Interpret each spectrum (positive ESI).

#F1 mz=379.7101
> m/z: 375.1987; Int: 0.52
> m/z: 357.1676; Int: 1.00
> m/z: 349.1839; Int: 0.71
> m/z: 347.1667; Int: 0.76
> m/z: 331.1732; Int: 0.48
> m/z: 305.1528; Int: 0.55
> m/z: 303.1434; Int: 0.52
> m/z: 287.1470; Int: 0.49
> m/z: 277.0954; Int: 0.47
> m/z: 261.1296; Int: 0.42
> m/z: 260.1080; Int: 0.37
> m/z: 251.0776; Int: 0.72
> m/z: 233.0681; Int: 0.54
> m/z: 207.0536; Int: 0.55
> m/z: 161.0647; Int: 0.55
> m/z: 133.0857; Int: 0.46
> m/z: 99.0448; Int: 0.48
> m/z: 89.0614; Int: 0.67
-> Low-mass fragments fit 99.0448 C5H7O2+. RT 240 s.

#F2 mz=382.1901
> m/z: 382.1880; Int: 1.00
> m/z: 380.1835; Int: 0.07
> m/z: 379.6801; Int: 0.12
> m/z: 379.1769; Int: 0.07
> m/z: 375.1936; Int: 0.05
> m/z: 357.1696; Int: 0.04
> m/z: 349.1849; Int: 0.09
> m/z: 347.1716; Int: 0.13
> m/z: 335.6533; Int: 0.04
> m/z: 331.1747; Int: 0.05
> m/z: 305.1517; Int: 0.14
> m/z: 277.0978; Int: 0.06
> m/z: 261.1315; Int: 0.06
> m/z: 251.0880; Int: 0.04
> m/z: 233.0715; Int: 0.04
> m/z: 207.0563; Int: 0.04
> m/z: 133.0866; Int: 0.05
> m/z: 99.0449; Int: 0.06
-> Low-mass fragments fit 133.0866 C6H13O3+, 99.0449 C5H7O2+. Possible markers: 133.0866 (polyethylene glycol unit). RT 240 s.

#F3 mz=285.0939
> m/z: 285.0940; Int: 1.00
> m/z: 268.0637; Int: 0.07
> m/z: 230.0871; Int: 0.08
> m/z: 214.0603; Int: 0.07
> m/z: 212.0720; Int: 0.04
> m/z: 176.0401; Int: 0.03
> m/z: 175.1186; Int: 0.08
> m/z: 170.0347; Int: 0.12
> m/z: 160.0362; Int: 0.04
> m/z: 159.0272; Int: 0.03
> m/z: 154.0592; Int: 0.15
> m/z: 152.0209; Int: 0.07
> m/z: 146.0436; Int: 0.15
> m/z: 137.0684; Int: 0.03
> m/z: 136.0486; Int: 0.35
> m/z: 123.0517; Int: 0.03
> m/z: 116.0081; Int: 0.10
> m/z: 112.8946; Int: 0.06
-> Unknown. RT 15 s.

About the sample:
Source given for the study: food metagenome
Instrument: maXis
Extract: ethanol
Material: honey maple turkey
Method: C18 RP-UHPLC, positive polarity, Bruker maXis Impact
Study: GFOP - Food - Plate5 meat
